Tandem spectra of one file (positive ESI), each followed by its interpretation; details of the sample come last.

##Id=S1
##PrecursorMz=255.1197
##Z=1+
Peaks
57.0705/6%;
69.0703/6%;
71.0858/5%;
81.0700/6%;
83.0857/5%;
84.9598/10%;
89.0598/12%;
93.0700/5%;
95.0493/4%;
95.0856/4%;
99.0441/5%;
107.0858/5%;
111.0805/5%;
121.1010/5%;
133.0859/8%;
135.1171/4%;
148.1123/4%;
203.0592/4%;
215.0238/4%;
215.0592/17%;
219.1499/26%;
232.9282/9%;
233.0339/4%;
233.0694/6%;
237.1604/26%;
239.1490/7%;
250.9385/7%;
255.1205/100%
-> Ion formula C11H20NaO5+; adduct and structure open. This scan alone may not settle the call. It comes off at 0.7 min.

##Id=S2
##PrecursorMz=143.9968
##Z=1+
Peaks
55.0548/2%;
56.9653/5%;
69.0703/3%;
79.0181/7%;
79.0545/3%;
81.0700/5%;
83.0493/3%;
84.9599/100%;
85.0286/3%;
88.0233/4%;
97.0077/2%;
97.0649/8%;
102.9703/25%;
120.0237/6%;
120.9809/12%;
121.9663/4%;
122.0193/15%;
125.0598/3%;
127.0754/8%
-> Likely inorganic or metal-containing ion. Confidence 0.80. It comes off at 0.7 min.

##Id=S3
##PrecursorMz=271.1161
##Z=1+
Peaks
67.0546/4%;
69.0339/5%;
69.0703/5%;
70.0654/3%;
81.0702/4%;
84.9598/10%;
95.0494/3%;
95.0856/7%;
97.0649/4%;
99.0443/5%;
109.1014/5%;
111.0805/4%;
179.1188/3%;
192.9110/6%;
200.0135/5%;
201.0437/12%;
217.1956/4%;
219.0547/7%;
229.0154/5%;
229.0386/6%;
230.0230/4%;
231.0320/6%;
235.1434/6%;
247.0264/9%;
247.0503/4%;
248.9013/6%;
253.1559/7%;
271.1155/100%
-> Fragments with one fitting formula: 109.1014 C8H13+, 95.0856 C7H11+, 81.0702 C6H9+, 70.0654 C4H8N+, 69.0703 C5H9+, 69.0339 C4H5O+, 67.0546 C5H7+. Often a marker: 70.0654 (proline immonium); isomers are possible. It comes off at 0.7 min.

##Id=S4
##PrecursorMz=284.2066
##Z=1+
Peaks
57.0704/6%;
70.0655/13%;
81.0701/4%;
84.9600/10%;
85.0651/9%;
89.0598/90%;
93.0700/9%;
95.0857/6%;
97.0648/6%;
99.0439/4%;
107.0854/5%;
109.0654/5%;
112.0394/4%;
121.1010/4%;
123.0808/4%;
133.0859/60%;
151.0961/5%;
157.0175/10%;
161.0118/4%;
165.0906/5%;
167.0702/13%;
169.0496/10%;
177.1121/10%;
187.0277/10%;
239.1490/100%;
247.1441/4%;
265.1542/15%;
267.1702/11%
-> Ion C12H30NO6+, likely [M+NH4]+ of C12H26O6; structure open. Confidence 0.84. It comes off at 0.7 min.
Fragment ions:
  m/z 239.1490 C10H23O6+
  m/z 151.0961 C6H15O4+
  m/z 109.0654 C7H9O+
  m/z 107.0854 C8H11+
  m/z 99.0439 C5H7O2+
  m/z 97.0648 C6H9O+
  m/z 95.0857 C7H11+
  m/z 93.0700 C7H9+
  m/z 89.0598 C4H9O2+
  m/z 85.0651 C5H9O+
  m/z 81.0701 C6H9+
  m/z 57.0704 C4H9+
Possible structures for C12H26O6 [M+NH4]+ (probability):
  0.54 3,6,9,12,15-Pentaoxaheptadecan-1-ol, CCOCCOCCOCCOCCOCCO
  0.46 other

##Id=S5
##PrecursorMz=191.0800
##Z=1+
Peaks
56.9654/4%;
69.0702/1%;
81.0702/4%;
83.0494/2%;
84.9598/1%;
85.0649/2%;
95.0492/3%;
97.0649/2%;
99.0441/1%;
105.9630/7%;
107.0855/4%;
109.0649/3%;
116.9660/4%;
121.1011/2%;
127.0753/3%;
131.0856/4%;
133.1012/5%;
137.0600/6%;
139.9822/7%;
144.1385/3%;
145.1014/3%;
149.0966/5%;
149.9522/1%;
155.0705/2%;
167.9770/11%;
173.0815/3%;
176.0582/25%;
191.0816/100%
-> Ion C10H11N2O2+, likely [M+H]+ of C10H10N2O2; structure open. It comes off at 0.7 min.

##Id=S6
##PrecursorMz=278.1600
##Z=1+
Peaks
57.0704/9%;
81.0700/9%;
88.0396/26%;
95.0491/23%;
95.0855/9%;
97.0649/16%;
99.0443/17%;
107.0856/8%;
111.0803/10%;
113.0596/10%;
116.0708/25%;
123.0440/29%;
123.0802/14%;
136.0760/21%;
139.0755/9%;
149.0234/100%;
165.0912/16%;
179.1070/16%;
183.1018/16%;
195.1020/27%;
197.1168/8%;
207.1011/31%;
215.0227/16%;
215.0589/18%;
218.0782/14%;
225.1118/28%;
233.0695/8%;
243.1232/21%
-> Tentative composition C12H24NO6+. Confidence 0.81. It comes off at 0.7 min.
Fragment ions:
  m/z 243.1232 C12H19O5+
  m/z 225.1118 C12H17O4+
  m/z 207.1011 C12H15O3+
  m/z 197.1168 C11H17O3+
  m/z 195.1020 C11H15O3+
  m/z 183.1018 C10H15O3+
  m/z 179.1070 C11H15O2+
  m/z 165.0912 C10H13O2+
  m/z 149.0234 C8H5O3+
  m/z 139.0755 C8H11O2+
  m/z 123.0440 C7H7O2+
  m/z 113.0596 C6H9O2+
  m/z 111.0803 C7H11O+
  m/z 107.0856 C8H11+
  m/z 99.0443 C5H7O2+
  m/z 97.0649 C6H9O+
  m/z 95.0855 C7H11+
  m/z 95.0491 C6H7O+
  m/z 81.0700 C6H9+
  m/z 57.0704 C4H9+

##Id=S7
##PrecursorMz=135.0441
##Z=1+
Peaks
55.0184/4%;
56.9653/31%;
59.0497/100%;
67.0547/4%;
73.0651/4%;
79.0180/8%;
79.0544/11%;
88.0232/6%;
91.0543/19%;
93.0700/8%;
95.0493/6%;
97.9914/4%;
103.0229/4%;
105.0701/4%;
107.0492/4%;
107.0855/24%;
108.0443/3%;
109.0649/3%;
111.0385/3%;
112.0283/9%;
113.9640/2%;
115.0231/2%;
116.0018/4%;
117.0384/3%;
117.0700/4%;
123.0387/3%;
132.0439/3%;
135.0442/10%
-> Ion formula C8H7O2+; adduct and structure open. It comes off at 0.6 min.

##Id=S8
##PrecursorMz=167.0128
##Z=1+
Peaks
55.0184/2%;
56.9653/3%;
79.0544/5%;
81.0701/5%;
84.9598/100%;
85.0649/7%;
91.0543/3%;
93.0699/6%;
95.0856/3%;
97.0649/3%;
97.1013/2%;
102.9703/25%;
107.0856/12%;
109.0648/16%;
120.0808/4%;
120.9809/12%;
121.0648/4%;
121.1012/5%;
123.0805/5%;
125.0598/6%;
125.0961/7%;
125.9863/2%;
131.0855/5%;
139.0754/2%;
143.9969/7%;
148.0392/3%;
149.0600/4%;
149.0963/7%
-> Probably not a sample metabolite as such: calcium adduct ion, CaC5H7N2O2+. Confidence 0.54. It comes off at 0.7 min.

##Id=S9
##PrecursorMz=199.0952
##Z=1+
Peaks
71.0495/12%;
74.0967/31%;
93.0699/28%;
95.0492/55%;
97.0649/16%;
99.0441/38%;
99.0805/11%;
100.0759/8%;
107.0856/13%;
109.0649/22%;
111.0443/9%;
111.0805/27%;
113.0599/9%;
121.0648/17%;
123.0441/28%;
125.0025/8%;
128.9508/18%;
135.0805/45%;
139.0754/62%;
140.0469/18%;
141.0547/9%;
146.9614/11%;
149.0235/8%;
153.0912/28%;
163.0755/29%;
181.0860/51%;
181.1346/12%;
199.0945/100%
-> Precursor loses H2O to 181.0860, 2 H2O to 163.0755, C2H4O2 to 139.0754. Fragments with one fitting formula: 107.0856 C8H11+, 93.0699 C7H9+, 71.0495 C4H7O+. It comes off at 0.7 min.

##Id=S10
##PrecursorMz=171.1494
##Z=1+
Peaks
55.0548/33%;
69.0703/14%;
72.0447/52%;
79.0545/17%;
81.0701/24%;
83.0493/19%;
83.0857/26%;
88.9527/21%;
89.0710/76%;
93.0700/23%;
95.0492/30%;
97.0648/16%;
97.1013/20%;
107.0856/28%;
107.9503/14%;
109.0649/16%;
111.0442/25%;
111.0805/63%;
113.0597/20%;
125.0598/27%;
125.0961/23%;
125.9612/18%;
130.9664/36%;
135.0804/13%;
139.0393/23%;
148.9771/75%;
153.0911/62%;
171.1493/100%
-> Tentative composition C9H19N2O+. Confidence 0.59. It comes off at 0.7 min.
Fragment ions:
  m/z 171.1493 C9H19N2O+ precursor
  m/z 111.0805 C7H11O+
  m/z 107.0856 C8H11+
  m/z 97.1013 C7H13+
  m/z 97.0648 C6H9O+
  m/z 93.0700 C7H9+
  m/z 89.0710 C3H9N2O+
  m/z 83.0857 C6H11+
  m/z 83.0493 C5H7O+
  m/z 81.0701 C6H9+
  m/z 79.0545 C6H7+
  m/z 72.0447 C3H6NO+
  m/z 69.0703 C5H9+
  m/z 55.0548 C4H7+

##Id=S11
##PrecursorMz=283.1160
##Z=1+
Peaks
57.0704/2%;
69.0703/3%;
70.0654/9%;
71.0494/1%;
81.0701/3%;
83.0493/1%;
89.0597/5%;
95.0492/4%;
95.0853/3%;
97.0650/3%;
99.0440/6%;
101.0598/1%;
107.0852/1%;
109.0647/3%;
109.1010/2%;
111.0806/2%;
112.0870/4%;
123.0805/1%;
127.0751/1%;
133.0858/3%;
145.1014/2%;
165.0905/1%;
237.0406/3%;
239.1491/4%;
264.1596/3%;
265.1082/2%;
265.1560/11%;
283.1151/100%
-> Precursor loses C6H8O6 to 107.0852. Fragments with one fitting formula: 145.1014 C11H13+, 109.1010 C8H13+, 107.0852 C8H11+, 95.0853 C7H11+, 89.0597 C4H9O2+, 81.0701 C6H9+, 71.0494 C4H7O+, 70.0654 C4H8N+, 69.0703 C5H9+, 57.0704 C4H9+. Often a marker: 89.0597 (polyethylene glycol unit), 70.0654 (proline immonium); isomers are possible. It comes off at 0.6 min.

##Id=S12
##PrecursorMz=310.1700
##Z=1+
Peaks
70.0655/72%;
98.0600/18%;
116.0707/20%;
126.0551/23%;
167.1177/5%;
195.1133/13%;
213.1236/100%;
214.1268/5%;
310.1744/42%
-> Fragments with one fitting formula: 116.0707 C5H10NO2+, 70.0655 C4H8N+. Often a marker: 70.0655 (proline immonium); isomers are possible. It comes off at 0.6 min.

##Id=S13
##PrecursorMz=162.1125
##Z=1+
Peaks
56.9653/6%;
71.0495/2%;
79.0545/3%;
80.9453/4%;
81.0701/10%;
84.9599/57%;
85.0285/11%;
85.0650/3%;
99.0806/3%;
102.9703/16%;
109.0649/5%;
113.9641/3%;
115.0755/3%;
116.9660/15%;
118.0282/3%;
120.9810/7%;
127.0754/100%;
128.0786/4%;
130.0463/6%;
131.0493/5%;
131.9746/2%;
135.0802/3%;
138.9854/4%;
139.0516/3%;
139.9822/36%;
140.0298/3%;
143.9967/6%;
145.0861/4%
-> Ion C7H16NO3+, likely [M+NH4]+ of C7H12O3; structure open. It comes off at 0.6 min.

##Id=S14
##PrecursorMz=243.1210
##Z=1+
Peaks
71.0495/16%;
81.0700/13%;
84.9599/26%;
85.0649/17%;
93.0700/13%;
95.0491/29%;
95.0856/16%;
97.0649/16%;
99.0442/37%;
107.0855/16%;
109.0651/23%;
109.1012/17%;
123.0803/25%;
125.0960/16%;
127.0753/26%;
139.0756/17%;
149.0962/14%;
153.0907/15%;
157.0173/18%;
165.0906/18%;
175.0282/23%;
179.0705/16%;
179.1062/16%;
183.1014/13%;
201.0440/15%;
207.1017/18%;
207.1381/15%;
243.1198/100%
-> Tentative composition C10H20NaO5+. This ion alone may not settle the call. Confidence 0.79. It comes off at 0.7 min.
Fragment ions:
  m/z 243.1198 C10H20NaO5+ precursor
  m/z 183.1014 C10H15O3+
  m/z 165.0906 C10H13O2+
  m/z 153.0907 C9H13O2+
  m/z 149.0962 C10H13O+
  m/z 139.0756 C8H11O2+
  m/z 127.0753 C7H11O2+
  m/z 109.1012 C8H13+
  m/z 109.0651 C7H9O+
  m/z 107.0855 C8H11+
  m/z 99.0442 C5H7O2+
  m/z 97.0649 C6H9O+
  m/z 95.0856 C7H11+
  m/z 95.0491 C6H7O+
  m/z 93.0700 C7H9+
  m/z 85.0649 C5H9O+
  m/z 81.0700 C6H9+
  m/z 71.0495 C4H7O+

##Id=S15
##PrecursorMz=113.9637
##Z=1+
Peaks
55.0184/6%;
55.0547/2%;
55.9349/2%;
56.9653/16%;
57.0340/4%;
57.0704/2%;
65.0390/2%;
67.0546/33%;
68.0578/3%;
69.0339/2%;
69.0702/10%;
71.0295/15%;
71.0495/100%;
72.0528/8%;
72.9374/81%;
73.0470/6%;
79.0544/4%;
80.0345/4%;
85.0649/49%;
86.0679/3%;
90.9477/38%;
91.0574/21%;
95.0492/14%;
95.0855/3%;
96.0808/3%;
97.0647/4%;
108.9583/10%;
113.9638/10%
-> No confident match or formula. It comes off at 0.7 min.

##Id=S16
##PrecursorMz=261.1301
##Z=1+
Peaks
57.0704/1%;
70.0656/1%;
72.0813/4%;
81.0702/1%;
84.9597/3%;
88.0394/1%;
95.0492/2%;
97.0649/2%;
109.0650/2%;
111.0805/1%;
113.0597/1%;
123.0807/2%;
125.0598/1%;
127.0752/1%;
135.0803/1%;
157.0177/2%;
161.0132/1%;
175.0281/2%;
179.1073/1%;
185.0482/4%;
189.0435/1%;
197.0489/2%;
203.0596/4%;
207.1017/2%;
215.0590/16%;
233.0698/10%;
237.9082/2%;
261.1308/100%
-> Ion formula C10H22NaO6+; adduct and structure open. This ion alone may not settle the call. It comes off at 0.7 min.

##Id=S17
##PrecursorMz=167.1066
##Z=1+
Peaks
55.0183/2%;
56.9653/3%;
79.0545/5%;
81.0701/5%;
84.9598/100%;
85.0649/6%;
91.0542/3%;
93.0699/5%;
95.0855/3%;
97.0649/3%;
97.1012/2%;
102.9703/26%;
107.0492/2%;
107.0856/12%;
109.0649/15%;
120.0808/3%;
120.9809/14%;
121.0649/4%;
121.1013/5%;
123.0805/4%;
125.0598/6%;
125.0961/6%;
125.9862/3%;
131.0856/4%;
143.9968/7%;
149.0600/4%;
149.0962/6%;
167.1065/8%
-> Ion C10H15O2+, likely [M+H]+ of C10H14O2; structure open. Some main peaks are unassigned, so the spectrum may be mixed. It comes off at 0.7 min.

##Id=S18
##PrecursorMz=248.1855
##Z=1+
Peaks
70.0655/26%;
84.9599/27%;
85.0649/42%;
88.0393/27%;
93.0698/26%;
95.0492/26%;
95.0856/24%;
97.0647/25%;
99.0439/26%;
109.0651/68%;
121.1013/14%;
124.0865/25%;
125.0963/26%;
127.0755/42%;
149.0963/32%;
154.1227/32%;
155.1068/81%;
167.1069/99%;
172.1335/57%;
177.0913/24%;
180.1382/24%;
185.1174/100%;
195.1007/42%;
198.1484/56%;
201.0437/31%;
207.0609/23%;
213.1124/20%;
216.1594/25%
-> Tentative composition C12H26NO4+. Confidence 0.90. It comes off at 0.6 min.
Fragment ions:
  m/z 216.1594 C11H22NO3+
  m/z 198.1484 C11H20NO2+
  m/z 185.1174 C10H17O3+
  m/z 180.1382 C11H18NO+
  m/z 172.1335 C9H18NO2+
  m/z 167.1069 C10H15O2+
  m/z 155.1068 C9H15O2+
  m/z 154.1227 C9H16NO+
  m/z 149.0963 C10H13O+
  m/z 127.0755 C7H11O2+
  m/z 109.0651 C7H9O+
  m/z 99.0439 C5H7O2+
  m/z 97.0647 C6H9O+
  m/z 95.0856 C7H11+
  m/z 95.0492 C6H7O+
  m/z 93.0698 C7H9+
  m/z 85.0649 C5H9O+

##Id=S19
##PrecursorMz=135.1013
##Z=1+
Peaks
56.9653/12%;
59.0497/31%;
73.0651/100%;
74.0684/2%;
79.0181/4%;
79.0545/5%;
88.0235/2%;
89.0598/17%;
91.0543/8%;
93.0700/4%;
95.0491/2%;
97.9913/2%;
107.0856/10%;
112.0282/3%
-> Ion C6H15O3+, likely [M+H]+ of C6H14O3; structure open. This scan alone may not settle the call. Confidence 0.91. It comes off at 0.7 min.
Fragment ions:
  m/z 89.0598 C4H9O2+
  m/z 73.0651 C4H9O+
  m/z 59.0497 C3H7O+
Possible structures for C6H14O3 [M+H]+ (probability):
  0.47 2-(2-Ethoxyethoxy)ethanol, CCOCCOCCO
  0.03 2-(1-ethoxyethoxy)ethanol, CCOC(C)OCCO
  0.50 other

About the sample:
Organism or sample type: Homo sapiens
Mass spectrometer: Q Exactive
This injection: method: C18 positive ESI, Q Exactive; clinical group: healthy; material: oral cavity; extract: ethanol-water (9:1)
Project: Amerindians UrbanizationGradient
